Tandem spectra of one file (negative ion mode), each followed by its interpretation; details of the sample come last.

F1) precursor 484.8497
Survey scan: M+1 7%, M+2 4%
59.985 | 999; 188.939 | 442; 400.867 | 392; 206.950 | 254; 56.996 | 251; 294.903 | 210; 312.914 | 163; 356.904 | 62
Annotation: Reads as inorganic or metal-containing ion. Elutes at 957 s. Energy setting: 77.

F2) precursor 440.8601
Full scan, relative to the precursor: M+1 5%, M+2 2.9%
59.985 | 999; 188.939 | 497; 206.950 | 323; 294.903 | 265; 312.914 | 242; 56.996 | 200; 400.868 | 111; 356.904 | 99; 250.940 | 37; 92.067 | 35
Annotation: Reads as inorganic or metal-containing ion. Elutes at 957 s. Energy setting: 77.

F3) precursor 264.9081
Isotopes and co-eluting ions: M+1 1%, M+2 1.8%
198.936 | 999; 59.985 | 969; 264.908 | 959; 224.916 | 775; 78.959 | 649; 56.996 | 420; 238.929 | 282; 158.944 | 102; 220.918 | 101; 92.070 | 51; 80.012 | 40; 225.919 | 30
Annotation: Reads as inorganic or metal-containing ion. Elutes at 972 s. Energy setting: 77.

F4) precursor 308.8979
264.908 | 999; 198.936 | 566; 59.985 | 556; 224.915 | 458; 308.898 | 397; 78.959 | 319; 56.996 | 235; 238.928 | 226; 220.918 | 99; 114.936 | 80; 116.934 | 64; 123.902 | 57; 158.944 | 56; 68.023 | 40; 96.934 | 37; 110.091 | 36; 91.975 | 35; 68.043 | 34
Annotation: Reads as inorganic or metal-containing ion. Elutes at 972 s. Energy setting: 77.

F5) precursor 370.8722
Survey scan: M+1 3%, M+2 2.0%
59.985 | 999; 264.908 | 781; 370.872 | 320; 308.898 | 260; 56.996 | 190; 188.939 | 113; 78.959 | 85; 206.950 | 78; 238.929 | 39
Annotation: Reads as inorganic or metal-containing ion. Elutes at 973 s. Energy setting: 77.

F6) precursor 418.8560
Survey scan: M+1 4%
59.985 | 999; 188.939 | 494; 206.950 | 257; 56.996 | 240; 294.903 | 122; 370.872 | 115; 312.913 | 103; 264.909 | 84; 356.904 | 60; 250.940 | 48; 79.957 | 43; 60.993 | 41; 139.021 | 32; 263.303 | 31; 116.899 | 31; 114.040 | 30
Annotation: Reads as inorganic or metal-containing ion. Elutes at 970 s. Energy setting: 77.

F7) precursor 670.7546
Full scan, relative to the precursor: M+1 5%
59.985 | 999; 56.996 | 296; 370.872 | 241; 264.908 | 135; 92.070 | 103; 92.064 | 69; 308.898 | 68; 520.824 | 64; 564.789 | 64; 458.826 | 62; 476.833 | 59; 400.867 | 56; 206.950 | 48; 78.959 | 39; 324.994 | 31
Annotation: Reads as inorganic or metal-containing ion. Elutes at 970 s. Energy setting: 77.

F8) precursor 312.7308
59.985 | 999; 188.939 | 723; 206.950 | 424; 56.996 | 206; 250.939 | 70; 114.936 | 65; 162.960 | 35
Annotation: Reads as inorganic or metal-containing ion. The spectrum may be mixed. Elutes at 969 s. Energy setting: 77.

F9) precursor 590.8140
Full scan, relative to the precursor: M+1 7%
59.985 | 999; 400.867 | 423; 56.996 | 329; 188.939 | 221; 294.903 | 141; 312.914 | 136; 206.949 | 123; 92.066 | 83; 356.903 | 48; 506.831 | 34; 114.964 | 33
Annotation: Reads as inorganic or metal-containing ion. Elutes at 966 s. Energy setting: 77.

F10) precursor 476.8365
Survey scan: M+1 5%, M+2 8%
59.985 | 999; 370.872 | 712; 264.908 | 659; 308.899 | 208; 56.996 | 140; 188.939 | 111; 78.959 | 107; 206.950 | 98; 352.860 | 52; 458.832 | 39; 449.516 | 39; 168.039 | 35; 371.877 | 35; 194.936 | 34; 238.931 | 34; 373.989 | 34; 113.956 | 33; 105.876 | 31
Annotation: Reads as inorganic or metal-containing ion. Elutes at 974 s. Energy setting: 77.

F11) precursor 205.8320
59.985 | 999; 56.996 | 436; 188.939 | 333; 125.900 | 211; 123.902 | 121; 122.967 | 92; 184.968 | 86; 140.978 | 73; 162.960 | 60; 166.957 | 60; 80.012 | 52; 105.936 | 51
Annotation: Reads as inorganic or metal-containing ion. Elutes at 964 s. Energy setting: 77.

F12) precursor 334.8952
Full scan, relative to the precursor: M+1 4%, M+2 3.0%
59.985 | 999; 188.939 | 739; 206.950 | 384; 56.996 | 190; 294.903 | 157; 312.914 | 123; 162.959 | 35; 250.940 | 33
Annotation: Reads as inorganic or metal-containing ion. Elutes at 956 s. Energy setting: 77.

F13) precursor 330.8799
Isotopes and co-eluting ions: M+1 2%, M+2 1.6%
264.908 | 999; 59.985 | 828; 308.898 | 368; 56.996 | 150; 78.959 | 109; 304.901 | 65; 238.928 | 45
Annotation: Reads as inorganic or metal-containing ion. Elutes at 973 s. Energy setting: 77.

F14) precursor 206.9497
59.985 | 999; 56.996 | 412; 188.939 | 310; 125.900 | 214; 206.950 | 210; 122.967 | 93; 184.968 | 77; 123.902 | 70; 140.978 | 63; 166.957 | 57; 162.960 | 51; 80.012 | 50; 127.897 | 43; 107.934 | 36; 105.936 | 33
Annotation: Reads as inorganic or metal-containing ion. Elutes at 960 s. Energy setting: 77.

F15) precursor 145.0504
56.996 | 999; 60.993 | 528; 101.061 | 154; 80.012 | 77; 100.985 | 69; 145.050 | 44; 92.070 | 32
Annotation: Ion formula C6H9O4-; adduct and structure open. Much of the strong signal is not assigned to this ion. The spectrum may be mixed. Elutes at 959 s. Energy setting: 77.

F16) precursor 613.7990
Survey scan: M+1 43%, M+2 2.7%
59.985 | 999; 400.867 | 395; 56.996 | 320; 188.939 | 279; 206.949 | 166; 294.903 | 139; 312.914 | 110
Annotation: Reads as inorganic or metal-containing ion. Elutes at 966 s. Energy setting: 77.

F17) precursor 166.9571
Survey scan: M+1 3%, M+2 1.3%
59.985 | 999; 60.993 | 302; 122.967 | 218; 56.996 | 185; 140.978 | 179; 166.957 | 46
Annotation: Reads as inorganic or metal-containing ion. Elutes at 967 s. Energy setting: 77.

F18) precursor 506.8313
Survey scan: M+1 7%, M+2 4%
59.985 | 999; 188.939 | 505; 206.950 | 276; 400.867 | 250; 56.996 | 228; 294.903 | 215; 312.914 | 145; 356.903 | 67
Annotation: Reads as inorganic or metal-containing ion. Elutes at 957 s. Energy setting: 77.

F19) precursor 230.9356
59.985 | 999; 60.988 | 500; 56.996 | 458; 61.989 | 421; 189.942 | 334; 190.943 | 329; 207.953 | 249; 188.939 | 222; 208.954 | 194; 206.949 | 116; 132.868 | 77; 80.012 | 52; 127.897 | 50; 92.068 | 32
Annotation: Reads as inorganic or metal-containing ion. Elutes at 960 s. Energy setting: 77.

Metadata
Instrument: Thermo Q Exactive Orbitrap
Study design: Ovarian cancer cell lines OVCAR-5 and CaOV3 and their carboplatin-resistant derivatives were compared by untargeted metabolomics to find features of chemoresistance. Media-only controls, extraction blanks and pooled QCs were also run.
Method: MS/MS negative mode
Run type: pooled QC
Sample metadata: chromatography: HILIC; SeQuant ZIC-pHILIC (150 x 4.2 mm, 5 um); material: Cultured cells
Dataset: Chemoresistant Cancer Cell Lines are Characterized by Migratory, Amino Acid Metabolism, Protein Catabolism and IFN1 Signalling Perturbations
